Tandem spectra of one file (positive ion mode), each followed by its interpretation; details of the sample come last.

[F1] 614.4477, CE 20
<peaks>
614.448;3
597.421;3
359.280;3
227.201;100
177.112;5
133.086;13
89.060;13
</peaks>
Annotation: Likely CCCCCCCCCCCC(=O)OCCOCCOCCOCCOCCOCCOCCOCCOCCO or a close isomer (C30H60O11, [M+NH4]+). Estimated probability 0.72.
Possible structures for C30H60O11 [M+NH4]+ (probability): CCCCCCCCCCCC(=O)OCCOCCOCCOCCOCCOCCOCCOCCOCCO (0.72) | none of these (0.28)
Annotated peaks: m/z 614.448 C30H64NO11+ precursor | m/z 227.201 C14H27O2+ | m/z 177.112 C8H17O4+ | m/z 133.086 C6H13O3+ | m/z 89.060 C4H9O2+

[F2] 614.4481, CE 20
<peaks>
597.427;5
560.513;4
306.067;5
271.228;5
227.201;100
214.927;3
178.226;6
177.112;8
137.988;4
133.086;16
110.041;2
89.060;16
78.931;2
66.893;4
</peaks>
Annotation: Likely CCCCCCCCCCCC(=O)OCCOCCOCCOCCOCCOCCOCCOCCOCCO or a close isomer (C30H60O11, [M+NH4]+). Estimated probability 0.72.
Possible structures for C30H60O11 [M+NH4]+ (probability): CCCCCCCCCCCC(=O)OCCOCCOCCOCCOCCOCCOCCOCCOCCO (0.72) | none of these (0.28)
Annotated peaks: m/z 271.228 C16H31O3+ | m/z 227.201 C14H27O2+ | m/z 177.112 C8H17O4+ | m/z 133.086 C6H13O3+ | m/z 89.060 C4H9O2+

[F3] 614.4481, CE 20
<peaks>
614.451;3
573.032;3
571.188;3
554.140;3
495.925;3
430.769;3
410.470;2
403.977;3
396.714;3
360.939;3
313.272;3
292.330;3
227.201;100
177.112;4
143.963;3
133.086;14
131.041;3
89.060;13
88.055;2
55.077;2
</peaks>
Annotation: Tentatively CCCCCCCCCCCC(=O)OCCOCCOCCOCCOCCOCCOCCOCCOCCO or a related isomer (C30H60O11, [M+NH4]+). A better scan would help confirm this. Estimated probability 0.66.
Possible structures for C30H60O11 [M+NH4]+ (probability): CCCCCCCCCCCC(=O)OCCOCCOCCOCCOCCOCCOCCOCCOCCO (0.66) | none of these (0.34)
Annotated peaks: m/z 614.451 C30H64NO11+ precursor | m/z 227.201 C14H27O2+ | m/z 133.086 C6H13O3+ | m/z 89.060 C4H9O2+

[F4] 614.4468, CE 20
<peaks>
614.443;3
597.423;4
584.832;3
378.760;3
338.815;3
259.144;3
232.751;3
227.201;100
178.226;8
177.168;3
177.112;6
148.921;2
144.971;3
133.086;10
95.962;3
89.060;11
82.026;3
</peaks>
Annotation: Tentatively CCCCCCCCCCCC(=O)OCCOCCOCCOCCOCCOCCOCCOCCOCCO or a related isomer (C30H60O11, [M+NH4]+). A better scan would help confirm this. Estimated probability 0.66.
Possible structures for C30H60O11 [M+NH4]+ (probability): CCCCCCCCCCCC(=O)OCCOCCOCCOCCOCCOCCOCCOCCOCCO (0.66) | none of these (0.34)
Annotated peaks: m/z 614.443 C30H64NO11+ precursor | m/z 227.201 C14H27O2+ | m/z 177.112 C8H17O4+ | m/z 133.086 C6H13O3+ | m/z 89.060 C4H9O2+

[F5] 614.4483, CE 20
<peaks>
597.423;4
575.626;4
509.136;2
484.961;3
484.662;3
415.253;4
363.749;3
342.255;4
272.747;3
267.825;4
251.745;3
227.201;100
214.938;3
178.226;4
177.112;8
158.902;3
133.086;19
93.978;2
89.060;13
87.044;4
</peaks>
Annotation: Likely CCCCCCCCCCCC(=O)OCCOCCOCCOCCOCCOCCOCCOCCOCCO or a close isomer (C30H60O11, [M+NH4]+). Estimated probability 0.71.
Possible structures for C30H60O11 [M+NH4]+ (probability): CCCCCCCCCCCC(=O)OCCOCCOCCOCCOCCOCCOCCOCCOCCO (0.71) | none of these (0.29)
Annotated peaks: m/z 227.201 C14H27O2+ | m/z 177.112 C8H17O4+ | m/z 133.086 C6H13O3+ | m/z 89.060 C4H9O2+ | m/z 87.044 C4H7O2+

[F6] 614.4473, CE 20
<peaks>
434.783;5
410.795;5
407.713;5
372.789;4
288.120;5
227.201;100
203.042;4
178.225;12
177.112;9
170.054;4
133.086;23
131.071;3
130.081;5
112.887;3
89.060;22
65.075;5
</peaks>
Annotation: Tentatively CCCCCCCCCCCC(=O)OCCOCCOCCOCCOCCOCCOCCOCCOCCO or a related isomer (C30H60O11, [M+NH4]+). Estimated probability 0.70.
Possible structures for C30H60O11 [M+NH4]+ (probability): CCCCCCCCCCCC(=O)OCCOCCOCCOCCOCCOCCOCCOCCOCCO (0.70) | none of these (0.30)
Annotated peaks: m/z 227.201 C14H27O2+ | m/z 177.112 C8H17O4+ | m/z 133.086 C6H13O3+ | m/z 89.060 C4H9O2+

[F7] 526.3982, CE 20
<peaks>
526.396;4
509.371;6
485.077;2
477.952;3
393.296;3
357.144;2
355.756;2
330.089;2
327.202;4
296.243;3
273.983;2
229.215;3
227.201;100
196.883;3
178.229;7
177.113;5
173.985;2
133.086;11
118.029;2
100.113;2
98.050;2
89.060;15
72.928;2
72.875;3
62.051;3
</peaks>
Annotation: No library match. Formula: undetermined. Small ions: 133.086 C6H13O3+, 89.060 C4H9O2+.

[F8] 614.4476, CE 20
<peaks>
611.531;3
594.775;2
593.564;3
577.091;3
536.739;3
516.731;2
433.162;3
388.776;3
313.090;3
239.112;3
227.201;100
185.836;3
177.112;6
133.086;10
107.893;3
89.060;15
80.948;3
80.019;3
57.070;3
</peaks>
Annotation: Likely CCCCCCCCCCCC(=O)OCCOCCOCCOCCOCCOCCOCCOCCOCCO or a close isomer (C30H60O11, [M+NH4]+). Estimated probability 0.70.
Possible structures for C30H60O11 [M+NH4]+ (probability): CCCCCCCCCCCC(=O)OCCOCCOCCOCCOCCOCCOCCOCCOCCO (0.70) | none of these (0.30)
Annotated peaks: m/z 227.201 C14H27O2+ | m/z 177.112 C8H17O4+ | m/z 133.086 C6H13O3+ | m/z 89.060 C4H9O2+

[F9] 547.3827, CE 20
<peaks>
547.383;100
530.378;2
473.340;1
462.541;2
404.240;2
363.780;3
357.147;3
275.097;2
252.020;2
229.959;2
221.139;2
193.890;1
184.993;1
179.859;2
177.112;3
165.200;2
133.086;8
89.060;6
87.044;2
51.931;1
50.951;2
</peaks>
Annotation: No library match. Formula: undetermined. Small ions: 133.086 C6H13O3+, 89.060 C4H9O2+, 87.044 C4H7O2+.

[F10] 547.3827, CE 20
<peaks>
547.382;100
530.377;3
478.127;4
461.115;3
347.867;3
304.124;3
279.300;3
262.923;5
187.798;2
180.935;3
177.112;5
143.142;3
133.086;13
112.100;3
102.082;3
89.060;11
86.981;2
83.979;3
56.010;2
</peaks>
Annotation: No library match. Formula: undetermined. Small ions: 133.086 C6H13O3+, 89.060 C4H9O2+.

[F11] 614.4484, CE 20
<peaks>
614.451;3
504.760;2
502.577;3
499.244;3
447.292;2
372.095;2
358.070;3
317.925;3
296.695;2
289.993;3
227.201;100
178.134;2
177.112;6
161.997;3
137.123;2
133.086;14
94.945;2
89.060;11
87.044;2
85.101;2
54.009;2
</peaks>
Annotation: Likely CCCCCCCCCCCC(=O)OCCOCCOCCOCCOCCOCCOCCOCCOCCO or a close isomer (C30H60O11, [M+NH4]+). Estimated probability 0.71.
Possible structures for C30H60O11 [M+NH4]+ (probability): CCCCCCCCCCCC(=O)OCCOCCOCCOCCOCCOCCOCCOCCOCCO (0.71) | none of these (0.29)
Annotated peaks: m/z 614.451 C30H64NO11+ precursor | m/z 227.201 C14H27O2+ | m/z 177.112 C8H17O4+ | m/z 133.086 C6H13O3+ | m/z 89.060 C4H9O2+

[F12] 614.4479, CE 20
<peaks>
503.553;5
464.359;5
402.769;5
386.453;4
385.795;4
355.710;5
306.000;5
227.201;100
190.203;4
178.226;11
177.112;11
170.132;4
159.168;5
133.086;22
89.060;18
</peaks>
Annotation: Likely CCCCCCCCCCCC(=O)OCCOCCOCCOCCOCCOCCOCCOCCOCCO or a close isomer (C30H60O11, [M+NH4]+). Class: Fatty Acyls. Estimated probability 0.70.
Possible structures for C30H60O11 [M+NH4]+ (probability): CCCCCCCCCCCC(=O)OCCOCCOCCOCCOCCOCCOCCOCCOCCO (0.70) | none of these (0.30)
Annotated peaks: m/z 464.359 C24H50NO7+ | m/z 227.201 C14H27O2+ | m/z 177.112 C8H17O4+ | m/z 133.086 C6H13O3+ | m/z 89.060 C4H9O2+

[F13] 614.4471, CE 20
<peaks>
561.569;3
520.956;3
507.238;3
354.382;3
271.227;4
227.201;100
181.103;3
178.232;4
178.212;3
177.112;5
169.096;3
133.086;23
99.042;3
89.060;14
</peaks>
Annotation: Likely CCCCCCCCCCCC(=O)OCCOCCOCCOCCOCCOCCOCCOCCOCCO or a close isomer (C30H60O11, [M+NH4]+). Estimated probability 0.71.
Possible structures for C30H60O11 [M+NH4]+ (probability): CCCCCCCCCCCC(=O)OCCOCCOCCOCCOCCOCCOCCOCCOCCO (0.71) | none of these (0.29)
Annotated peaks: m/z 271.227 C16H31O3+ | m/z 227.201 C14H27O2+ | m/z 177.112 C8H17O4+ | m/z 133.086 C6H13O3+ | m/z 89.060 C4H9O2+

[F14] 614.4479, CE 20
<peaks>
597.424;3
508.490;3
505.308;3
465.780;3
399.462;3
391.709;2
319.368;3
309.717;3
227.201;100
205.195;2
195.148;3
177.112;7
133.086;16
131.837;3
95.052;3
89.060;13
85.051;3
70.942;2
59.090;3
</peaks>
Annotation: Likely CCCCCCCCCCCC(=O)OCCOCCOCCOCCOCCOCCOCCOCCOCCO or a close isomer (C30H60O11, [M+NH4]+). Estimated probability 0.71.
Possible structures for C30H60O11 [M+NH4]+ (probability): CCCCCCCCCCCC(=O)OCCOCCOCCOCCOCCOCCOCCOCCOCCO (0.71) | none of these (0.29)
Annotated peaks: m/z 227.201 C14H27O2+ | m/z 177.112 C8H17O4+ | m/z 133.086 C6H13O3+ | m/z 89.060 C4H9O2+

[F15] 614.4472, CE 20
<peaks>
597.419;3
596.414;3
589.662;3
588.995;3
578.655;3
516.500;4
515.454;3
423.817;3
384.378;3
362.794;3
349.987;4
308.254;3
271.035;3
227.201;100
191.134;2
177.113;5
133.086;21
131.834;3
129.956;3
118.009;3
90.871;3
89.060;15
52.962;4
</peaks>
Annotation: Tentatively CCCCCCCCCCCC(=O)OCCOCCOCCOCCOCCOCCOCCOCCOCCO or a related isomer (C30H60O11, [M+NH4]+). A better scan would help confirm this. Estimated probability 0.66.
Possible structures for C30H60O11 [M+NH4]+ (probability): CCCCCCCCCCCC(=O)OCCOCCOCCOCCOCCOCCOCCOCCOCCO (0.66) | none of these (0.34)
Annotated peaks: m/z 227.201 C14H27O2+ | m/z 177.113 C8H17O4+ | m/z 133.086 C6H13O3+ | m/z 89.060 C4H9O2+

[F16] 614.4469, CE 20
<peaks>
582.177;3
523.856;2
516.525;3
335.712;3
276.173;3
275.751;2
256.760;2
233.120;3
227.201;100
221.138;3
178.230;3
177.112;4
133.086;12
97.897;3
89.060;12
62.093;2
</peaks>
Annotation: Likely CCCCCCCCCCCC(=O)OCCOCCOCCOCCOCCOCCOCCOCCOCCO or a close isomer (C30H60O11, [M+NH4]+). Estimated probability 0.71.
Possible structures for C30H60O11 [M+NH4]+ (probability): CCCCCCCCCCCC(=O)OCCOCCOCCOCCOCCOCCOCCOCCOCCO (0.71) | none of these (0.29)
Annotated peaks: m/z 227.201 C14H27O2+ | m/z 133.086 C6H13O3+ | m/z 89.060 C4H9O2+

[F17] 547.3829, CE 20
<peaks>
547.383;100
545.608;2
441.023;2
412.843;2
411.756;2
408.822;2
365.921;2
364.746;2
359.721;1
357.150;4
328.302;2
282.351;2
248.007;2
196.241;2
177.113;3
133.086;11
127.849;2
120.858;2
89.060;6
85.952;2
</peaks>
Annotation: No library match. Formula: undetermined. Small ions: 133.086 C6H13O3+, 89.060 C4H9O2+.

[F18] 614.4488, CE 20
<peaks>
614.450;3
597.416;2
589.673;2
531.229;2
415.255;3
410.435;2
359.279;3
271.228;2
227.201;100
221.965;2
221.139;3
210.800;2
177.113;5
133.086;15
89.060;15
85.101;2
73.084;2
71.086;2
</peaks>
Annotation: Likely CCCCCCCCCCCC(=O)OCCOCCOCCOCCOCCOCCOCCOCCOCCO or a close isomer (C30H60O11, [M+NH4]+). Estimated probability 0.71.
Possible structures for C30H60O11 [M+NH4]+ (probability): CCCCCCCCCCCC(=O)OCCOCCOCCOCCOCCOCCOCCOCCOCCO (0.71) | none of these (0.29)
Annotated peaks: m/z 614.450 C30H64NO11+ precursor | m/z 227.201 C14H27O2+ | m/z 177.113 C8H17O4+ | m/z 133.086 C6H13O3+ | m/z 89.060 C4H9O2+

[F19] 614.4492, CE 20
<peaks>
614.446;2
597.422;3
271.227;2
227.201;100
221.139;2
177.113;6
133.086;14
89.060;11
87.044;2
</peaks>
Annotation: Likely CCCCCCCCCCCC(=O)OCCOCCOCCOCCOCCOCCOCCOCCOCCO or a close isomer (C30H60O11, [M+NH4]+). Class: Fatty Acyls. Estimated probability 0.72.
Possible structures for C30H60O11 [M+NH4]+ (probability): CCCCCCCCCCCC(=O)OCCOCCOCCOCCOCCOCCOCCOCCOCCO (0.72) | none of these (0.28)
Annotated peaks: m/z 614.446 C30H64NO11+ precursor | m/z 227.201 C14H27O2+ | m/z 177.113 C8H17O4+ | m/z 133.086 C6H13O3+ | m/z 89.060 C4H9O2+

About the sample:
Organism listed for the study: Homo sapiens
Project: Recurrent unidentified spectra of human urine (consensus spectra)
